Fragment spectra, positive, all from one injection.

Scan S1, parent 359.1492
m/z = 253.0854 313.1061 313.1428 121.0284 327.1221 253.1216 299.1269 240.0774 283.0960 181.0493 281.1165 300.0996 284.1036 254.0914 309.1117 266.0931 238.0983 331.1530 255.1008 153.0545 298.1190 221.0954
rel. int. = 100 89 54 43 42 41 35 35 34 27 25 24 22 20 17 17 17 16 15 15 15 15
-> Unknown. Observed at 175 s.

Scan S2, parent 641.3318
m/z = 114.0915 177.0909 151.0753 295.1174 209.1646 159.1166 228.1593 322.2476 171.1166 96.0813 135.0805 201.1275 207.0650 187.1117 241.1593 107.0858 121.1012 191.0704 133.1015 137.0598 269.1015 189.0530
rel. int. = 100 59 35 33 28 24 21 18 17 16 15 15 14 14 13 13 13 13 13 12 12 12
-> By mass alone: 171.1166 C13H15+, 159.1166 C12H15+, 135.0805 C9H11O+, 114.0915 C6H12NO+, 107.0858 C8H11+, 96.0813 C6H10N+. Observed at 176 s.

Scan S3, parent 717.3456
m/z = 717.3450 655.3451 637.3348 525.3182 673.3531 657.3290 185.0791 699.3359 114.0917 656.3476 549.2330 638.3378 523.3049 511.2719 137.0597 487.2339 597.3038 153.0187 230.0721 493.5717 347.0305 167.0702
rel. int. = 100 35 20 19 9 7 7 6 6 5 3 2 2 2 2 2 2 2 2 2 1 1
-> By mass alone: 114.0917 C6H12NO+. Observed at 176 s.

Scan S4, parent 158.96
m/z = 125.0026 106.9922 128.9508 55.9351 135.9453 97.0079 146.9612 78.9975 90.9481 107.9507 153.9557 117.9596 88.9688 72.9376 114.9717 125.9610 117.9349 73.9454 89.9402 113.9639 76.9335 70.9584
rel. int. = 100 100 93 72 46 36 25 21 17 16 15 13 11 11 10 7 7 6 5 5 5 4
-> Reads as inorganic or metal-containing ion. Observed at 177 s.

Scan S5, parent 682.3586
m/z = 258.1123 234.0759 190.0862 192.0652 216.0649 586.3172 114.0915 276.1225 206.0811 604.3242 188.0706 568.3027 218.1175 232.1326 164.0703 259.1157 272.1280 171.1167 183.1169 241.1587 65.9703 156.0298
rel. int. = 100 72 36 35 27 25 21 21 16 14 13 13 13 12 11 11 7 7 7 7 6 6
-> By mass alone: 171.1167 C13H15+, 156.0298 C6H6NO4+, 114.0915 C6H12NO+. Observed at 179 s.

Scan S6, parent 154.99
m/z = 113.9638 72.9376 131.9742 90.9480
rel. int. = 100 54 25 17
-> Reads as inorganic or metal-containing ion. Observed at 179 s.

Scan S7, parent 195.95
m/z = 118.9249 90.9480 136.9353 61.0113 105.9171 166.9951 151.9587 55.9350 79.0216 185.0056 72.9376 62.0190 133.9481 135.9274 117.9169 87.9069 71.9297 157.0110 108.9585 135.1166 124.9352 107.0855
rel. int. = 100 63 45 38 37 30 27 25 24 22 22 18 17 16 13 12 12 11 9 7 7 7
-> Reads as inorganic or metal-containing ion. Observed at 179 s.

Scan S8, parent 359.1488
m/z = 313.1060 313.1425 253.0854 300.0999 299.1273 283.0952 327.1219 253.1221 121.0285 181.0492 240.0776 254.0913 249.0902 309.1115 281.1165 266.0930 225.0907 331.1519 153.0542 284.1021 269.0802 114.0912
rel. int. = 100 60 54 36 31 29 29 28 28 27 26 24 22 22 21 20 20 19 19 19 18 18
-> No annotation. Observed at 182 s.

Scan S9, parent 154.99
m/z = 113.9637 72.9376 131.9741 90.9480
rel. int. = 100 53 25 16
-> Reads as inorganic or metal-containing ion. Observed at 182 s.

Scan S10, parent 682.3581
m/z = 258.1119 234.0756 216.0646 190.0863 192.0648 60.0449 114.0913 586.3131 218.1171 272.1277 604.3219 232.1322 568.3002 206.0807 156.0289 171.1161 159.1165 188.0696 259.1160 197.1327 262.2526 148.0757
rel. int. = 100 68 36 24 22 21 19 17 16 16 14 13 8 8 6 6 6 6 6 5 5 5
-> By mass alone: 114.0913 C6H12NO+, 60.0449 C2H6NO+. Observed at 183 s.

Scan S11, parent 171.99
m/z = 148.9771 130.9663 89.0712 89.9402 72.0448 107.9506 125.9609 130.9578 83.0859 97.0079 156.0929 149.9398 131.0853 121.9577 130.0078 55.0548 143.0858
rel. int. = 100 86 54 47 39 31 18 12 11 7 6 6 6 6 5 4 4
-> Reads as inorganic or metal-containing ion. Observed at 183 s.

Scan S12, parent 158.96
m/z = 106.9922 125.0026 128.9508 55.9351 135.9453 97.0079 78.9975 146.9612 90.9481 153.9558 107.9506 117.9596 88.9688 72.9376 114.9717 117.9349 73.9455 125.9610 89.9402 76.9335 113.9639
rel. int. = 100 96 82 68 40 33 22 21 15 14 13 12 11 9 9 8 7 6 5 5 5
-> Reads as inorganic or metal-containing ion. Observed at 184 s.

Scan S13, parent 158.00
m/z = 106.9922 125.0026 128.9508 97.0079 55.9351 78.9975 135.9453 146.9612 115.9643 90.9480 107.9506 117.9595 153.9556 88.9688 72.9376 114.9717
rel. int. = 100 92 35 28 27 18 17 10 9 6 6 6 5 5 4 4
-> Reads as inorganic or metal-containing ion. Observed at 184 s.

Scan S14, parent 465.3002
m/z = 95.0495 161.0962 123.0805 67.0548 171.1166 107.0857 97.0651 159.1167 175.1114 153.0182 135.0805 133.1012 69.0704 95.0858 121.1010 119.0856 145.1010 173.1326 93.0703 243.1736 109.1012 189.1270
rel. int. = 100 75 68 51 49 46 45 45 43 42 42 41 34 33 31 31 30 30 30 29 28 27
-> By mass alone: 173.1326 C13H17+, 171.1166 C13H15+, 159.1167 C12H15+, 145.1010 C11H13+, 135.0805 C9H11O+, 123.0805 C8H11O+, 119.0856 C9H11+, 109.1012 C8H13+, 107.0857 C8H11+, 97.0651 C6H9O+, 95.0858 C7H11+, 95.0495 C6H7O+, 93.0703 C7H9+, 69.0704 C5H9+, 67.0548 C5H7+. Observed at 186 s.

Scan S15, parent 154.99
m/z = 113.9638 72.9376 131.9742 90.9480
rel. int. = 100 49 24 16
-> Reads as inorganic or metal-containing ion. Observed at 186 s.

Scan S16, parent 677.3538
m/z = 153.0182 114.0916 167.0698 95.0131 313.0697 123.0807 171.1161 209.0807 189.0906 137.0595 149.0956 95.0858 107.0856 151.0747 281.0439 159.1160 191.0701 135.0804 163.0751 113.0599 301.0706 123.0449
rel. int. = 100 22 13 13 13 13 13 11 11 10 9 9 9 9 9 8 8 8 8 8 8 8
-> By mass alone: 135.0804 C9H11O+, 123.0807 C8H11O+, 123.0449 C7H7O2+, 114.0916 C6H12NO+, 113.0599 C6H9O2+, 107.0856 C8H11+, 95.0858 C7H11+, 95.0131 C5H3O2+. Observed at 186 s.

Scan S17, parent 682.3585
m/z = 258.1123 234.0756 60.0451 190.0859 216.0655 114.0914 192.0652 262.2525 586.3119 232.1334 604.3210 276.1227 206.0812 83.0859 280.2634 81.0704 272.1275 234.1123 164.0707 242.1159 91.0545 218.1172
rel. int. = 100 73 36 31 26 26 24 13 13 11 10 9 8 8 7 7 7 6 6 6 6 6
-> By mass alone: 114.0914 C6H12NO+, 91.0545 C7H7+, 83.0859 C6H11+, 81.0704 C6H9+, 60.0451 C2H6NO+. Observed at 186 s.

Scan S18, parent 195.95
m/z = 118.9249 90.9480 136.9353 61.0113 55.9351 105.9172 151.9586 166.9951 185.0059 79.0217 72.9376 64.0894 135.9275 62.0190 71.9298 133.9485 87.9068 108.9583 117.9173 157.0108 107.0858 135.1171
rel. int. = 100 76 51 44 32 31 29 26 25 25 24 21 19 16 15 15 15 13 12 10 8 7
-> Reads as inorganic or metal-containing ion. Observed at 186 s.

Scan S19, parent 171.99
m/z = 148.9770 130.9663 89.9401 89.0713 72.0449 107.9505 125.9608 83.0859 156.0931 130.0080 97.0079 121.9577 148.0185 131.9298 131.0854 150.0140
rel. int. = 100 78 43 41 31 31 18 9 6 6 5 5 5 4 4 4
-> Reads as inorganic or metal-containing ion. Observed at 187 s.

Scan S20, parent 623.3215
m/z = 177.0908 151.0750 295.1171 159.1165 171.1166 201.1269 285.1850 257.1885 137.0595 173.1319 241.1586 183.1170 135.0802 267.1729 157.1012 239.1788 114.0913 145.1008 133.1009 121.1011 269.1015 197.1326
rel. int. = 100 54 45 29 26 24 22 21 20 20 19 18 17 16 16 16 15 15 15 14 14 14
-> By mass alone: 171.1166 C13H15+, 157.1012 C12H13+, 114.0913 C6H12NO+. Observed at 187 s.

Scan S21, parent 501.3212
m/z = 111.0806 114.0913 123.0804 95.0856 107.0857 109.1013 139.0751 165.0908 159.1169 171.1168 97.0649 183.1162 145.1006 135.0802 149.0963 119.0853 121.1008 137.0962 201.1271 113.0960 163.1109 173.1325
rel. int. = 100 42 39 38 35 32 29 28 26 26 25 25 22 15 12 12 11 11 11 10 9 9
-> By mass alone: 173.1325 C13H17+, 171.1168 C13H15+, 159.1169 C12H15+, 149.0963 C10H13O+, 137.0962 C9H13O+, 123.0804 C8H11O+, 119.0853 C9H11+, 114.0913 C6H12NO+, 111.0806 C7H11O+, 109.1013 C8H13+, 107.0857 C8H11+, 97.0649 C6H9O+, 95.0856 C7H11+. Observed at 187 s.

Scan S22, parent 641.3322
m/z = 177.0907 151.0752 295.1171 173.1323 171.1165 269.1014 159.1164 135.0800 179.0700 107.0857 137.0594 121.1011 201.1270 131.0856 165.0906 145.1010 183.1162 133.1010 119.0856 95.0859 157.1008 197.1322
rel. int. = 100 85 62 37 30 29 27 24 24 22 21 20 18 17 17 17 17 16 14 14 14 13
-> By mass alone: 173.1323 C13H17+, 145.1010 C11H13+, 131.0856 C10H11+, 119.0856 C9H11+, 107.0857 C8H11+, 95.0859 C7H11+. Observed at 188 s.

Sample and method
Organism or sample type: Euphorbiaceae
Instrument: Q-Exactive Plus
Preparation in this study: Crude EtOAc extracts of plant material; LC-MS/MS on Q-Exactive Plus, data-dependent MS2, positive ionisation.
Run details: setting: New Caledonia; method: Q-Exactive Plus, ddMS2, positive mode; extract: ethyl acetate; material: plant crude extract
Data set: New Caledonian Euphorbiaceae part2
